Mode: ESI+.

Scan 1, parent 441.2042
(110.060, 7) C6H8NO+, (145.030, 24), (177.055, 100) C10H9O3+, (178.059, 14), (179.090, 7), (210.956, 8), (247.147, 8) C19H19+, (265.154, 33) C14H21N2O3+, (391.251, 7), (441.204, 28) precursor
Likely Diferuloyl putrescine, COc1cc(C=CC(=O)NCCCCNC(=O)C=Cc2ccc(O)c(OC)c2)ccc1O or a close isomer (C24H28N2O6, [M+H]+). Class: Cinnamic acids and derivatives. Estimated probability 0.74. Observed at 209 s.
Ranked candidates for C24H28N2O6 [M+H]+: Diferuloyl putrescine, COc1cc(C=CC(=O)NCCCCNC(=O)C=Cc2ccc(O)c(OC)c2)ccc1O (45%); COc1ccc(C=CC(=O)NCCCCNC(=O)C=Cc2ccc(OC)c(O)c2)cc1O (9%); none of these (46%)

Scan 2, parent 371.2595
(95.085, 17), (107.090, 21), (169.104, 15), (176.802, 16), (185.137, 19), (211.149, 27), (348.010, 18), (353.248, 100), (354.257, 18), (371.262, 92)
Losses from the precursor: H2O to 353.248. Tentative formulas, best first: C24H35O3+ (41% of fragment height). If C24H35O3+: assigned ions: 353.248 C24H33O2+, 211.149 C16H19+, 95.085 C7H11+. Observed at 217 s.

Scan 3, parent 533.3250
(148.006, 21) C4H6NO3S+, (185.131, 17) C14H17+, (337.254, 16), (462.267, 100) C26H40NO4S+ (H9NO3 lost), (463.269, 17), (464.274, 19), (480.283, 29), (484.245, 32), (498.292, 35) C26H44NO6S+ (H2O + NH3 lost), (516.291, 27)
Tentatively Taurocholic acid, CC(CCC(=O)NCCS(=O)(=O)O)C1CCC2C3C(O)CC4CC(O)CCC4(C)C3CC(O)C12C or a related isomer (C26H45NO7S, [M+NH4]+). Estimated probability 0.56. Observed at 224 s.
Ranked candidates for C26H45NO7S [M+NH4]+: Taurocholic acid, CC(CCC(=O)NCCS(=O)(=O)O)C1CCC2C3C(O)CC4CC(O)CCC4(C)C3CC(O)C12C (26%); CC(CCC(=O)NCCS(=O)(=O)O)C1CCC2C3CC(O)C4CC(O)CCC4(C)C3CC(O)C12C (16%); taurohyocholic acid, CC(CCC(=O)NCCS(=O)(=O)O)C1CCC2C3C(O)C(O)C4CC(O)CCC4(C)C3CCC12C (8%); CC(CCC(=O)NCCS(=O)(=O)O)C1CCC2C3(O)CCC4CC(O)CCC4(C)C3CC(O)C12C (6%); none of these (44%)

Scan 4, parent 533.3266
(211.148, 21) C16H19+, (337.251, 70), (462.268, 100) C26H40NO4S+ (H9NO3 lost), (463.274, 38), (480.280, 55) C26H42NO5S+ (2 H2O + NH3 lost), (484.246, 30), (498.289, 83) C26H44NO6S+ (H2O + NH3 lost), (499.303, 28), (516.299, 38) C26H46NO7S+ (NH3 lost), (517.314, 22)
Tentatively Taurocholic acid, CC(CCC(=O)NCCS(=O)(=O)O)C1CCC2C3C(O)CC4CC(O)CCC4(C)C3CC(O)C12C or a related isomer (C26H45NO7S, [M+NH4]+). Class: Steroids and steroid derivatives. Estimated probability 0.58. Observed at 225 s.

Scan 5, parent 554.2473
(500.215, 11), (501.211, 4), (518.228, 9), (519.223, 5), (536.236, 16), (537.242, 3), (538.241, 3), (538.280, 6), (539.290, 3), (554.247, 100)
Losses from the precursor: H2O to 536.236, 2 H2O to 518.228, 3 H2O to 500.215. Tentative formulas, best first: C27H37N3NaO8+ (61% of fragment height); C27H35F3N3O6+ (64% of fragment height). Observed at 226 s.

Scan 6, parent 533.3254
(337.252, 33), (338.249, 25) C23H32NO+, (395.257, 20), (462.270, 100) C26H40NO4S+ (H9NO3 lost), (463.270, 48), (480.277, 50) C26H42NO5S+ (2 H2O + NH3 lost), (498.286, 56) C26H44NO6S+ (H2O + NH3 lost), (499.283, 20) C25H43N2O6S+ (CH6O lost), (516.298, 41) C26H46NO7S+ (NH3 lost), (533.333, 20)
Tentatively Taurocholic acid, CC(CCC(=O)NCCS(=O)(=O)O)C1CCC2C3C(O)CC4CC(O)CCC4(C)C3CC(O)C12C or a related isomer (C26H45NO7S, [M+NH4]+). Estimated probability 0.61. Observed at 226 s.

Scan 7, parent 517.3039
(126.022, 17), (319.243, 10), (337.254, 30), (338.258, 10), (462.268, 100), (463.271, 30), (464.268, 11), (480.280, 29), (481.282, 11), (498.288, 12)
Tentative formulas, best first: C32H41N2O4+ (87% of fragment height). Observed at 226 s.

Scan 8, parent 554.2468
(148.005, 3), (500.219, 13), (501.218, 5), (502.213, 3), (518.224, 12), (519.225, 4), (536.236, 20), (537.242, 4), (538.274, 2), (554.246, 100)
Losses from the precursor: H2O to 536.236, 2 H2O to 518.224. Tentative formulas, best first: C27H37N3NaO8+ (65% of fragment height). Observed at 227 s.

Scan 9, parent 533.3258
(148.007, 37) C4H6NO3S+, (199.152, 18) C12H23S+, (337.254, 63), (462.271, 100), (463.270, 39) C23H43O7S+ (C3H6N2 lost), (480.286, 52), (484.252, 41), (498.292, 50) C26H44NO6S+ (H2O + NH3 lost), (499.291, 30), (516.294, 49)
Ion formula C26H49N2O7S+; adduct and structure open. Estimated probability 1.00. Observed at 227 s.

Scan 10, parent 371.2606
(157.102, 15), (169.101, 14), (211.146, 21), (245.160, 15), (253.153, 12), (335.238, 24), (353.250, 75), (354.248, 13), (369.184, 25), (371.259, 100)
Ion formula C24H35O3+; adduct and structure open. This scan alone may not settle the call. Observed at 230 s.

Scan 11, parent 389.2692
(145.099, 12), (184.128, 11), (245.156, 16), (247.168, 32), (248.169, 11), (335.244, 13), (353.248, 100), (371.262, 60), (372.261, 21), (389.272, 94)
Ion formula C24H37O4+; adduct and structure open. Observed at 243 s.

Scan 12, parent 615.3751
(129.089, 16), (141.018, 13) C6H5O4+, (253.198, 18), (367.301, 20), (385.311, 100) C26H41O2+, (386.312, 22), (403.320, 65) C26H43O3+, (404.315, 13), (561.339, 18) C32H49O8+ (3 H2O lost), (579.365, 24)
Ion formula C32H55O11+; adduct and structure open. This scan alone may not settle the call. Estimated probability 0.96. Observed at 246 s.

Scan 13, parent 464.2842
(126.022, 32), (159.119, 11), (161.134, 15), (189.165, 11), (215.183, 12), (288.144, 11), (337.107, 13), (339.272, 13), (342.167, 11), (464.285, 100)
Ion formula C26H42NO4S+; adduct and structure open. This scan alone may not settle the call. Observed at 246 s.

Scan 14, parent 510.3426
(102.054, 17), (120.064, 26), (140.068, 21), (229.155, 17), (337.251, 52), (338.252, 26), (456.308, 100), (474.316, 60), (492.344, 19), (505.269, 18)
Ion formula C28H48NO7+; adduct and structure open. Observed at 248 s.

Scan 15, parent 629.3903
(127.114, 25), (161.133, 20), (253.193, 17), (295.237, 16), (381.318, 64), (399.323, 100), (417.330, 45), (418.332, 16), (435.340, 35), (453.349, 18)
Ion formula probably C33H57O11+. This scan alone may not settle the call. Observed at 251 s.

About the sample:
Sample origin: Homo sapiens
MS platform: impact
Study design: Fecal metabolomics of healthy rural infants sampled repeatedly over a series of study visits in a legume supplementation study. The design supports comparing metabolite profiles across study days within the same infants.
Material: feces
Method: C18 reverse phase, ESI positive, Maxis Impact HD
Extract: ethanol-water (9:1)
Clinical group: healthy
Time: day 0
Data set: Malawi Legume Study
